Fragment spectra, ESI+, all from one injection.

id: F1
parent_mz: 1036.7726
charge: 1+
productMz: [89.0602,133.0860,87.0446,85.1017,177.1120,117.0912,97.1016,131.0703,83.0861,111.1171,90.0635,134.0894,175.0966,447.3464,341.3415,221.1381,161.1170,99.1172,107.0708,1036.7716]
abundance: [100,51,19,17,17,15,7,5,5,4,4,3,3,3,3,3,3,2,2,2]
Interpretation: C52H110NO18+; most likely C52H106O18 as [M+NH4]+. No structure assigned. RT = 6.2 min.
Peaks:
83.0861 C6H11+
85.1017 C6H13+
87.0446 C4H7O2+
89.0602 C4H9O2+
97.1016 C7H13+
111.1171 C8H15+
117.0912 C6H13O2+
131.0703 C6H11O3+
177.1120 C8H17O4+
1036.7716 precursor
Ranked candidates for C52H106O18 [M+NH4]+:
CCCCCCCCCCCCCCCCCCOCCOCCOCCOCCOCCOCCOCCOCCOCCOCCOCCOCCOCCOCCOCCOCCOCCO, p=0.48
something else, p=0.52

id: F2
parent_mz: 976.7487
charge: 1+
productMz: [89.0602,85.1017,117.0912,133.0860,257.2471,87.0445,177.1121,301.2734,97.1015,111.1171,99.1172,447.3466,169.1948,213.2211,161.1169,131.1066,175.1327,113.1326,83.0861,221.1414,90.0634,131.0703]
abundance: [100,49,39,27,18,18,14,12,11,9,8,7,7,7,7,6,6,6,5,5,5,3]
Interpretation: Fragments with one fitting formula: 169.1948 C12H25+, 117.0912 C6H13O2+, 113.1326 C8H17+, 111.1171 C8H15+, 99.1172 C7H15+, 97.1015 C7H13+, 89.0602 C4H9O2+, 87.0445 C4H7O2+, 85.1017 C6H13+, 83.0861 C6H11+. Commonly read as 89.0602 (polyethylene glycol unit), though other structures fit. RT = 6.1 min

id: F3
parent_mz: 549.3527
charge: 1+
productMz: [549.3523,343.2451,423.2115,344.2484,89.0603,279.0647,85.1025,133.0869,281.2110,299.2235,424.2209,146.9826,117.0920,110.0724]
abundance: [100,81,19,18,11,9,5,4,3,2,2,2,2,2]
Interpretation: Tentatively bis[2-(2-nonoxyethoxy)ethyl] hydrogen phosphate, CCCCCCCCCOCCOCCOP(=O)(O)OCCOCCOCCCCCCCCC or a related isomer (C26H55O8P, [M+Na]+). This ion alone may not settle the call. RT = 6.9 min.
Peaks:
89.0603 C4H9O2+
343.2451 C17H36NaO5+
423.2115 C17H37NaO8P+
549.3523 precursor

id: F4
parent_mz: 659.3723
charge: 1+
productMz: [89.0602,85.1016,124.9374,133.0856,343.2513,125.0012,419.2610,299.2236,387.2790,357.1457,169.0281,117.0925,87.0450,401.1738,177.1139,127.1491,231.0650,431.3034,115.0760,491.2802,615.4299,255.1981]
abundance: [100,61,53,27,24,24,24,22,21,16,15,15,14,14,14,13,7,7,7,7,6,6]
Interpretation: Fragments with one fitting formula: 127.1491 C9H19+, 115.0760 C6H11O2+, 89.0602 C4H9O2+, 87.0450 C4H7O2+, 85.1016 C6H13+. Commonly read as 89.0602 (polyethylene glycol unit), though other structures fit. RT = 7.1 min

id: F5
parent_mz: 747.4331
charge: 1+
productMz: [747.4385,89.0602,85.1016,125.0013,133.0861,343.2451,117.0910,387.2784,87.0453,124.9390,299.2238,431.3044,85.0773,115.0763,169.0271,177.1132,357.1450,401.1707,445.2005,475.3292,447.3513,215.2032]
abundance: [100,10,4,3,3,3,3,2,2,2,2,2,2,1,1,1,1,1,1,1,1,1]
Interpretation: Fragments with one fitting formula: 115.0763 C6H11O2+, 89.0602 C4H9O2+, 85.1016 C6H13+. Commonly read as 89.0602 (polyethylene glycol unit), though other structures fit. RT = 7.0 min

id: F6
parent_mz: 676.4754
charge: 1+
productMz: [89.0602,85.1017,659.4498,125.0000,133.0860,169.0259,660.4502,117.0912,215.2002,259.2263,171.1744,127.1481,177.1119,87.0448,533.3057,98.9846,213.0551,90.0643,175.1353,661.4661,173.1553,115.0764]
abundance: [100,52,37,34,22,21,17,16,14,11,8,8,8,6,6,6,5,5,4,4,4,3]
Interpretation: Tentative formulas, best first: C37H67NNaO8+, score 0.31. Losses from the precursor: NH3 to 659.4498. Fragments with one fitting formula: 127.1481 C9H19+, 117.0912 C6H13O2+, 89.0602 C4H9O2+, 87.0448 C4H7O2+, 85.1017 C6H13+. Commonly read as 89.0602 (polyethylene glycol unit), though other structures fit. RT = 6.8 min

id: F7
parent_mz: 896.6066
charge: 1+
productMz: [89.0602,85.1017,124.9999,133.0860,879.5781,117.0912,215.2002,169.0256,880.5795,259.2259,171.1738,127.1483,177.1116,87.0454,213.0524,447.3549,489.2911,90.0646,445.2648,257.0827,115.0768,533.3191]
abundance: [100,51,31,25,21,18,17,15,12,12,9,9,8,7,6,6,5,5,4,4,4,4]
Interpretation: Fragments with one fitting formula: 127.1483 C9H19+, 117.0912 C6H13O2+, 89.0602 C4H9O2+, 85.1017 C6H13+. Commonly read as 89.0602 (polyethylene glycol unit), though other structures fit. RT = 6.5 min

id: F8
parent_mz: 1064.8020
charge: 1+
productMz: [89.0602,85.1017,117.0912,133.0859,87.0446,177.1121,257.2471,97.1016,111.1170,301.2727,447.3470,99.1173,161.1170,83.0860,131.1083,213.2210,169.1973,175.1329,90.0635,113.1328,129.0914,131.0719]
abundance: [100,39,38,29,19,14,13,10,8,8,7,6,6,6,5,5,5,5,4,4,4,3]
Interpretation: Tentative composition C54H114NO18+. RT = 6.1 min.
Peaks:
83.0860 C6H11+
85.1017 C6H13+
87.0446 C4H7O2+
89.0602 C4H9O2+
97.1016 C7H13+
99.1173 C7H15+
111.1170 C8H15+
117.0912 C6H13O2+
161.1170 C8H17O3+
175.1329 C9H19O3+
177.1121 C8H17O4+
213.2210 C14H29O+
257.2471 C16H33O2+
301.2727 C18H37O3+
447.3470 C28H47O4+

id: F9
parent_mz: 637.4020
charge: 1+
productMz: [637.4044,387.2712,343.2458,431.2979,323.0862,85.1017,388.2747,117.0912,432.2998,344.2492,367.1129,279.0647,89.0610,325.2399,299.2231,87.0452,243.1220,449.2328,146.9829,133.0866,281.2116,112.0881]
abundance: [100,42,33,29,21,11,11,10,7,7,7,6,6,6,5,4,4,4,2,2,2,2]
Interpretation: Tentative composition C30H63NaO10P+. RT = 6.9 min.
Peaks:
85.1017 C6H13+
117.0912 C6H13O2+
146.9829 C2H5NaO4P+
243.1220 C12H19O5+
281.2116 C17H29O3+
299.2231 C17H31O4+
343.2458 C17H36NaO5+
367.1129 C12H25NaO9P+
387.2712 C19H40NaO6+
431.2979 C21H44NaO7+
637.4044 precursor
Ranked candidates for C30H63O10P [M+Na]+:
CCCCCCCCCCCCCCCCCCOCCOCCOCCOCCOCCOCCOP(=O)(O)O (in silico), p=0.15
something else, p=0.85

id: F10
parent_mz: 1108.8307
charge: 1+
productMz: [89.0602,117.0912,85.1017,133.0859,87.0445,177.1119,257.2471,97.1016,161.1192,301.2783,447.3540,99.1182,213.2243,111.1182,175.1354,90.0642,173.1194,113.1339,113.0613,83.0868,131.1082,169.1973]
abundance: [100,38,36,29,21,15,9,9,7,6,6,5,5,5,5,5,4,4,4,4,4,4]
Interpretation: Fragments with one fitting formula: 117.0912 C6H13O2+, 97.1016 C7H13+, 89.0602 C4H9O2+, 87.0445 C4H7O2+, 85.1017 C6H13+. Commonly read as 89.0602 (polyethylene glycol unit), though other structures fit. RT = 6.1 min

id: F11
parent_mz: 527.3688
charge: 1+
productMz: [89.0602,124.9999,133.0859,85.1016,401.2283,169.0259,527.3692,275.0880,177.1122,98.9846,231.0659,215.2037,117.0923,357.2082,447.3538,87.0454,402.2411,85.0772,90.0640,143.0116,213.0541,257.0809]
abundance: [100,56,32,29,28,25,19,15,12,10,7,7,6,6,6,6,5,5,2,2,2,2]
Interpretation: Tentatively bis[2-(2-nonoxyethoxy)ethyl] hydrogen phosphate, CCCCCCCCCOCCOCCOP(=O)(O)OCCOCCOCCCCCCCCC or a related isomer (C26H55O8P, [M+H]+). RT = 6.6 min.
Peaks:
85.1016 C6H13+
89.0602 C4H9O2+
98.9846 H4O4P+
124.9999 C2H6O4P+
169.0259 C4H10O5P+
177.1122 C8H17O4+
275.0880 C8H20O8P+
401.2283 C17H38O8P+
527.3692 precursor
Ranked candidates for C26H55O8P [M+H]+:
bis[2-(2-nonoxyethoxy)ethyl] hydrogen phosphate, CCCCCCCCCOCCOCCOP(=O)(O)OCCOCCOCCCCCCCCC, p=0.35
CCCCCCCCCCCCCCCCCCOCCOCCOCCOCCOP(=O)(O)O, p=0.11
something else, p=0.54

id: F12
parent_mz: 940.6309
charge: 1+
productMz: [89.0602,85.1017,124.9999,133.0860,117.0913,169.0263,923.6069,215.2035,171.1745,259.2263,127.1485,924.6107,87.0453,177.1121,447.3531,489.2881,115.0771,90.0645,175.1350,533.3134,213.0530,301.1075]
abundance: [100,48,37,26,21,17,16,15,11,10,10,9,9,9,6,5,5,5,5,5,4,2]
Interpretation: Losses from the precursor: NH3 to 923.6069. Fragments with one fitting formula: 127.1485 C9H19+, 117.0913 C6H13O2+, 89.0602 C4H9O2+, 85.1017 C6H13+. Commonly read as 89.0602 (polyethylene glycol unit), though other structures fit. RT = 6.4 min

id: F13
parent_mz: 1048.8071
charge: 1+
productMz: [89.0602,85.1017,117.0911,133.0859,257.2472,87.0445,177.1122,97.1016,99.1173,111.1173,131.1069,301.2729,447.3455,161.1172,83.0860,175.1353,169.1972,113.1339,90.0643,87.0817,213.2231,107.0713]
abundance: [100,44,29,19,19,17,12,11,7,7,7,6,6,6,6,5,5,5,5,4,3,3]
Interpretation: Fragments with one fitting formula: 131.1069 C7H15O2+, 117.0911 C6H13O2+, 111.1173 C8H15+, 99.1173 C7H15+, 97.1016 C7H13+, 89.0602 C4H9O2+, 87.0445 C4H7O2+, 85.1017 C6H13+, 83.0860 C6H11+. Commonly read as 89.0602 (polyethylene glycol unit), though other structures fit. RT = 6.4 min

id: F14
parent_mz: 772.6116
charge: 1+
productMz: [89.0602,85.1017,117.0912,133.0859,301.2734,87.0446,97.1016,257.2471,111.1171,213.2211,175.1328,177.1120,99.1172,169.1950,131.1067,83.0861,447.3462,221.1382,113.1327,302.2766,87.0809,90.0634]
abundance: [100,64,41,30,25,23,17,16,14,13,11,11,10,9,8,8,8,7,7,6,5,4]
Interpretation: Tentatively CCCCCCCCCCCCCCCCCCOCCOCCOCCOCCOCCOCCOCCOCCOCCOCCOCCO or a related isomer (C40H82O12, [M+NH4]+). RT = 6.0 min.
Peaks:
83.0861 C6H11+
85.1017 C6H13+
87.0446 C4H7O2+
87.0809 C5H11O+
89.0602 C4H9O2+
97.1016 C7H13+
99.1172 C7H15+
111.1171 C8H15+
113.1327 C8H17+
117.0912 C6H13O2+
131.1067 C7H15O2+
169.1950 C12H25+
175.1328 C9H19O3+
177.1120 C8H17O4+
213.2211 C14H29O+
221.1382 C10H21O5+
257.2471 C16H33O2+
301.2734 C18H37O3+

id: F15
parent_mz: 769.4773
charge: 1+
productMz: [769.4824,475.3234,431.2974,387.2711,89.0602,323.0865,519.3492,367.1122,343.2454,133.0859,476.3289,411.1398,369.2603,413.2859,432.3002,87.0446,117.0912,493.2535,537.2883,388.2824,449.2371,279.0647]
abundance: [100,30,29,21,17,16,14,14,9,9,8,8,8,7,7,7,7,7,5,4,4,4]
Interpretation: Fragments with one fitting formula: 117.0912 C6H13O2+, 89.0602 C4H9O2+, 87.0446 C4H7O2+. Commonly read as 89.0602 (polyethylene glycol unit), though other structures fit. RT = 6.8 min

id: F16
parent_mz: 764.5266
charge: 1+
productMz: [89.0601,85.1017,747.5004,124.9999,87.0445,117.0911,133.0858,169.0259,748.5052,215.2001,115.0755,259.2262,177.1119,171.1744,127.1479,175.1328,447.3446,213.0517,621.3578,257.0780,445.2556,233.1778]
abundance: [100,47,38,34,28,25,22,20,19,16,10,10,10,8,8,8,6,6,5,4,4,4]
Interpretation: Losses from the precursor: NH3 to 747.5004. Fragments with one fitting formula: 127.1479 C9H19+, 117.0911 C6H13O2+, 115.0755 C6H11O2+, 89.0601 C4H9O2+, 87.0445 C4H7O2+, 85.1017 C6H13+. Commonly read as 89.0601 (polyethylene glycol unit), though other structures fit. RT = 6.5 min

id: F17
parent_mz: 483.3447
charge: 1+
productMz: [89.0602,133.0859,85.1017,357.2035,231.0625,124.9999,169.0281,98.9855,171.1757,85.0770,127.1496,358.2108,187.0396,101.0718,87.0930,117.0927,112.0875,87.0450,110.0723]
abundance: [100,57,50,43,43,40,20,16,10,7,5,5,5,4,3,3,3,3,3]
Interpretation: C24H52O7P+; most likely C24H51O7P as [M+H]+. No structure assigned. RT = 7.0 min.
Peaks:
85.1017 C6H13+
124.9999 C2H6O4P+
231.0625 C6H16O7P+
357.2035 C15H34O7P+
Ranked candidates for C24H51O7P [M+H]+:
2-[2-(2-octadecoxyethoxy)ethoxy]ethyl dihydrogen phosphate, CCCCCCCCCCCCCCCCCCOCCOCCOCCOP(=O)(O)O, p=0.35
something else, p=0.65

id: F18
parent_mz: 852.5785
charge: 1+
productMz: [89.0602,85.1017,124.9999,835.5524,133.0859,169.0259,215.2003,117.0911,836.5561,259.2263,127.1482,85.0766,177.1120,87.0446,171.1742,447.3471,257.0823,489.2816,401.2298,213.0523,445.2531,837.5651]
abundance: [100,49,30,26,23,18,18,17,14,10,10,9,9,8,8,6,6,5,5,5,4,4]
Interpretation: Losses from the precursor: NH3 to 835.5524. Fragments with one fitting formula: 127.1482 C9H19+, 117.0911 C6H13O2+, 89.0602 C4H9O2+, 87.0446 C4H7O2+, 85.1017 C6H13+, 85.0766 C4H9N2+. Commonly read as 89.0602 (polyethylene glycol unit), though other structures fit. RT = 6.5 min

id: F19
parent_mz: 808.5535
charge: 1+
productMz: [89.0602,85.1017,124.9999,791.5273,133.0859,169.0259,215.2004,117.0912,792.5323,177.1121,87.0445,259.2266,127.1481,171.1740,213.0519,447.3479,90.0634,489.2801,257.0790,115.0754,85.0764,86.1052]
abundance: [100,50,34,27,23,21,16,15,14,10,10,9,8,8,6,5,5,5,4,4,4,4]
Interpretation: Losses from the precursor: NH3 to 791.5273. Fragments with one fitting formula: 127.1481 C9H19+, 117.0912 C6H13O2+, 89.0602 C4H9O2+, 87.0445 C4H7O2+, 85.1017 C6H13+. Commonly read as 89.0602 (polyethylene glycol unit), though other structures fit. RT = 6.4 min

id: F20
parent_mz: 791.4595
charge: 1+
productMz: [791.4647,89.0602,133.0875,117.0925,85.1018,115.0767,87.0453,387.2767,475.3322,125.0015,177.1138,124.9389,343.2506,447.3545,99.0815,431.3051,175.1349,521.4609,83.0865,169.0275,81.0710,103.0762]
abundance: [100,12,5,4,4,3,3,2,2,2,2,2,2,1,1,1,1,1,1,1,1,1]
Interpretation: Fragments with one fitting formula: 103.0762 C5H11O2+, 89.0602 C4H9O2+, 85.1018 C6H13+, 83.0865 C6H11+. Commonly read as 89.0602 (polyethylene glycol unit), though other structures fit. RT = 7.0 min

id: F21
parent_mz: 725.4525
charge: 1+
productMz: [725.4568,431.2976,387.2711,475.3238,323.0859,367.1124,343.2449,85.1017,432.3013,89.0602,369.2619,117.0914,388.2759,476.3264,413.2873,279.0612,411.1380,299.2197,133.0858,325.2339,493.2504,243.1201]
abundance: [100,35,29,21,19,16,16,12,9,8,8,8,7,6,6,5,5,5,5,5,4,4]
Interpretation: Fragments with one fitting formula: 117.0914 C6H13O2+, 89.0602 C4H9O2+, 85.1017 C6H13+. Commonly read as 89.0602 (polyethylene glycol unit), though other structures fit. RT = 6.7 min

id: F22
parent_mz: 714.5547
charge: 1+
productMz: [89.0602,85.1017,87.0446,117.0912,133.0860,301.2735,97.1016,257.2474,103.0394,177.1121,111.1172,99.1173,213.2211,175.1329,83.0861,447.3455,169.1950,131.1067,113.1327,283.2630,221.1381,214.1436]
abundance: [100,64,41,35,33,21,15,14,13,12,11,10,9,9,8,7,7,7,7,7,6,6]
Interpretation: Tentative formulas, best first: C40H76NO9+, score 0.26. Fragments with one fitting formula: 169.1950 C12H25+, 117.0912 C6H13O2+, 113.1327 C8H17+, 111.1172 C8H15+, 103.0394 C4H7O3+, 99.1173 C7H15+, 97.1016 C7H13+, 89.0602 C4H9O2+, 87.0446 C4H7O2+, 85.1017 C6H13+, 83.0861 C6H11+. Commonly read as 89.0602 (polyethylene glycol unit), though other structures fit. RT = 5.9 min

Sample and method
Source given for the study: environmental samples
Mass spectrometer: Q-Exactive
Preparation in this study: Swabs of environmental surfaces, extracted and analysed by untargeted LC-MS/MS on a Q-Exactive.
Setting: human habitat
Material: environmental swab
Study: MS Human Habitat Group 2
Tags: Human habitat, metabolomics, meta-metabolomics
